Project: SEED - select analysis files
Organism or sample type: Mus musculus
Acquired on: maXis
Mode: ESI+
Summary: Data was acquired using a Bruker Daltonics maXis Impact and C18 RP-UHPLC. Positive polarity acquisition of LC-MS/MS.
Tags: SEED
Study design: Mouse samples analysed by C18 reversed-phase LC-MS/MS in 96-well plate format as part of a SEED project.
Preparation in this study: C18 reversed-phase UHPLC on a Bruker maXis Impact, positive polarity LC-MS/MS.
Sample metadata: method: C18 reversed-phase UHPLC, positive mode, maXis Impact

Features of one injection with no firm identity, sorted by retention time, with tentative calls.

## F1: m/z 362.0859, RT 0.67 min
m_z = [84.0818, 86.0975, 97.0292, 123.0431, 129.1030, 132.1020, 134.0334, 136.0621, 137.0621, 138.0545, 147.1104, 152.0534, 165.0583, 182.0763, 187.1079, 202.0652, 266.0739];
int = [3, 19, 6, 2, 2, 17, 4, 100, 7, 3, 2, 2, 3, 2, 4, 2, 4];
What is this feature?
C11H17N5O7P+; most likely C11H16N5O7P as [M+H]+. No structure assigned. Estimated probability 0.95.
Fragment ions: m/z 86.0975 C5H12N+; m/z 97.0292 C5H5O2+; m/z 132.1020 C6H14NO2+; m/z 136.0621 C5H6N5+; m/z 187.1079 C8H15N2O3+ (C3H2N3O4P lost)
Structure candidates for C11H16N5O7P [M+H]+, most likely first: COP(=O)(O)OCC1OC(n2cnc3c(N)ncnc32)C(O)C1O, p=0.21; 2'-O-methyladenosine 5'-monophosphate, COC1C(O)C(COP(=O)(O)O)OC1n1cnc2c(N)ncnc21, p=0.04; other, p=0.75

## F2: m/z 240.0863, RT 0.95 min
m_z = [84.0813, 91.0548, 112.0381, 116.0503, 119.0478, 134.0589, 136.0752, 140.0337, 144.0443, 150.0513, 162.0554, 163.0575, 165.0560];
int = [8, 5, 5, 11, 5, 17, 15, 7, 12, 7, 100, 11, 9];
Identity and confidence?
Best ion formula, uncertain: C11H14NO5+. Estimated probability 0.79.
Fragment ions: m/z 84.0813 C5H10N+ (C6H4O5 lost); m/z 91.0548 C7H7+ (C4H7NO5 lost); m/z 116.0503 C8H6N+ (C3H8O5 lost); m/z 136.0752 C8H10NO+ (C3H4O4 lost); m/z 140.0337 C6H6NO3+ (C5H8O2 lost); m/z 144.0443 C9H6NO+ (C2H8O4 lost); m/z 162.0554 C9H8NO2+ (C2H6O3 lost); m/z 165.0560 C9H9O3+ (C2H5NO2 lost)

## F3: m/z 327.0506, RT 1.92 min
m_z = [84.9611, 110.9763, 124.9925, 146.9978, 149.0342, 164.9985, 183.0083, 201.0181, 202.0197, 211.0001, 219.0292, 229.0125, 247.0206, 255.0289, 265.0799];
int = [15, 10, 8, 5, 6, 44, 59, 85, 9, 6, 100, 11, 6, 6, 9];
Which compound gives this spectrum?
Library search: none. No formula scored well. Neutral losses: C6H10O5 to 164.9985.

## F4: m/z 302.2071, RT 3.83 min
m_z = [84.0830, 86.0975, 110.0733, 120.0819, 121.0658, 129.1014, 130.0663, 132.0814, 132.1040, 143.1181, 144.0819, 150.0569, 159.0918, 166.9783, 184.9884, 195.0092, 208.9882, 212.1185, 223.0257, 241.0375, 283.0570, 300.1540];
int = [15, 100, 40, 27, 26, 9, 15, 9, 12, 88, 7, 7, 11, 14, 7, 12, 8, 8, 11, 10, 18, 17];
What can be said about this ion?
Best ion formula, uncertain: C14H28N3O4+. This scan alone may not settle the call. Estimated probability 0.85.
Fragment ions: m/z 86.0975 C5H12N+; m/z 120.0819 C8H10N+ (C6H18N2O4 lost); m/z 121.0658 C8H9O+ (C6H19N3O3 lost); m/z 130.0663 C9H8N+ (C5H20N2O4 lost); m/z 132.0814 C9H10N+ (C5H18N2O4 lost); m/z 143.1181 C7H15N2O+ (C7H13NO3 lost); m/z 144.0819 C10H10N+ (C4H18N2O4 lost); m/z 159.0918 C10H11N2+ (C4H17NO4 lost)

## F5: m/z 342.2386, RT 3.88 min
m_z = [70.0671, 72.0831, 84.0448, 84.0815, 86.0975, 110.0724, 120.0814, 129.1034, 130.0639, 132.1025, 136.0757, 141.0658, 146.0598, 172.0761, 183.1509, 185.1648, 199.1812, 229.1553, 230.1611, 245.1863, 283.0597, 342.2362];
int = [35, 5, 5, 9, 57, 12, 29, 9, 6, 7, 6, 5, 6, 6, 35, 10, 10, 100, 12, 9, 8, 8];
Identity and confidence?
Best ion formula, uncertain: C17H32N3O4+. This ion alone may not settle the call. Estimated probability 0.84.
Fragment ions: m/z 84.0448 C4H6NO+; m/z 84.0815 C5H10N+; m/z 86.0975 C5H12N+; m/z 110.0724 C5H8N3+; m/z 120.0814 C8H10N+; m/z 129.1034 C6H13N2O+; m/z 132.1025 C6H14NO2+; m/z 136.0757 C8H10NO+; m/z 141.0658 C6H9N2O2+; m/z 146.0598 C9H8NO+ (C8H24N2O3 lost); m/z 172.0761 C11H10NO+ (C6H22N2O3 lost); m/z 185.1648 C10H21N2O+ (C7H11NO3 lost); m/z 199.1812 C11H23N2O+ (C6H9NO3 lost); m/z 229.1553 C11H21N2O3+ (C6H11NO lost); m/z 245.1863 C12H25N2O3+ (C5H7NO lost); m/z 342.2362 precursor

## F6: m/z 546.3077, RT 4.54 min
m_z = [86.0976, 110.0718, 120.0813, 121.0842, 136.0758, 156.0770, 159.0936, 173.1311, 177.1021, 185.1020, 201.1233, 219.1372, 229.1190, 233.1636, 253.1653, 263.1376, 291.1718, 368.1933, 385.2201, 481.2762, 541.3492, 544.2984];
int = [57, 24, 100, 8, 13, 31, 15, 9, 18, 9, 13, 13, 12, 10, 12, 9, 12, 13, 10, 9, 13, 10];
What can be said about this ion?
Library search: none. No formula scored well. By mass alone: 156.0770 C6H10N3O2+, 136.0758 C8H10NO+, 120.0813 C8H10N+, 110.0718 C5H8N3+. Commonly read as 120.0813 (phenylalanine immonium), 110.0718 (histidine immonium), though other structures fit.

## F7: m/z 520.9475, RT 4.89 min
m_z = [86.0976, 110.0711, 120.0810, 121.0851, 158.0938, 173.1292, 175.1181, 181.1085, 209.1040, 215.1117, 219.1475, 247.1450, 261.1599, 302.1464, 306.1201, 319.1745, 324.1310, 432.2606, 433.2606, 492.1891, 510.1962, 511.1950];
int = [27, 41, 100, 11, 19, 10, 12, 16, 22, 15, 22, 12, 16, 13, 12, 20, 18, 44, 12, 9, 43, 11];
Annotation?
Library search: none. No formula scored well. By mass alone: 173.1292 C8H17N2O2+, 120.0810 C8H10N+, 110.0711 C5H8N3+. Commonly read as 120.0810 (phenylalanine immonium), 110.0711 (histidine immonium), though other structures fit.

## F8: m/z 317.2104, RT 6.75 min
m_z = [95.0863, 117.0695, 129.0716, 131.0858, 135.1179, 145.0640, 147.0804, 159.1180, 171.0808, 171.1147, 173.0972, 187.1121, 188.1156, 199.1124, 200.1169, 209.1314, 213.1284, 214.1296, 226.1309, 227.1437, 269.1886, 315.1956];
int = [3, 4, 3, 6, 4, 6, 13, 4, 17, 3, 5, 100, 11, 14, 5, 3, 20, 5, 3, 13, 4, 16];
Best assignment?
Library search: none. Ranked ion formulas (unconfirmed): C20H29O3+, score 0.31. By mass alone: 131.0858 C10H11+.

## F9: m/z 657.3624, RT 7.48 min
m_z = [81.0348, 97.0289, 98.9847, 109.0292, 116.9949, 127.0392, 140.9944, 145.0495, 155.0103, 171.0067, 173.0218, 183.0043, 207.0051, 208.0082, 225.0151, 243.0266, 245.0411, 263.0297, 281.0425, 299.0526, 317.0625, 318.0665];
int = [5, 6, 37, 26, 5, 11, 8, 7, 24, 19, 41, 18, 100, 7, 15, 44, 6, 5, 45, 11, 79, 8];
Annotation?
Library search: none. No formula scored well. By mass alone: 127.0392 C6H7O3+, 109.0292 C6H5O2+, 97.0289 C5H5O2+.

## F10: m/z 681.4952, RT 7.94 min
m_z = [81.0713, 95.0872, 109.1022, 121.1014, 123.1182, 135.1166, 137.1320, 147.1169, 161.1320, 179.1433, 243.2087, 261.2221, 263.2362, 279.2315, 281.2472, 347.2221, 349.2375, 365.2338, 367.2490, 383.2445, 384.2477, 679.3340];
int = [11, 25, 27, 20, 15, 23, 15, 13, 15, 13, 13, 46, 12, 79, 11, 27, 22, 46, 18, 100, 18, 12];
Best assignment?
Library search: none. No formula scored well. By mass alone: 147.1169 C11H15+, 135.1166 C10H15+, 121.1014 C9H13+.

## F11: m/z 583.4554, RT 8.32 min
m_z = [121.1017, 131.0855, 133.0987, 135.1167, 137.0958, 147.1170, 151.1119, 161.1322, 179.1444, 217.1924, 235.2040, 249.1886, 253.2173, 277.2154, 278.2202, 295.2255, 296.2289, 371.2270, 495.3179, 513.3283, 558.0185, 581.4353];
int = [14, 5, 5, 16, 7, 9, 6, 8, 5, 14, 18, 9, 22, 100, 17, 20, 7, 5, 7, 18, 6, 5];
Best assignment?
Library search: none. Ranked ion formulas (unconfirmed): C32H64NaO7+, score 0.17. By mass alone: 161.1322 C12H17+, 151.1119 C10H15O+, 147.1170 C11H15+, 135.1167 C10H15+, 121.1017 C9H13+.

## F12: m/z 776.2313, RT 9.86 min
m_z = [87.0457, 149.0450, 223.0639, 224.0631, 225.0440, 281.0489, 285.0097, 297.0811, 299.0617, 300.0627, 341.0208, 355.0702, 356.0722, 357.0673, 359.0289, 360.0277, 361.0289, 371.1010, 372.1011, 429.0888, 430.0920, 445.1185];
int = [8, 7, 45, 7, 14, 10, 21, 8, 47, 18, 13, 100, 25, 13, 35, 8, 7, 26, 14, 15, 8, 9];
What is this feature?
Likely siloxane background ion. Estimated probability 0.95.

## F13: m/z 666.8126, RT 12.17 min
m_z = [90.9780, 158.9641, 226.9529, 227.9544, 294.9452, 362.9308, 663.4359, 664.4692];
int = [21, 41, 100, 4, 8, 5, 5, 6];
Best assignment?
Likely inorganic or metal-containing ion. Estimated probability 0.80.
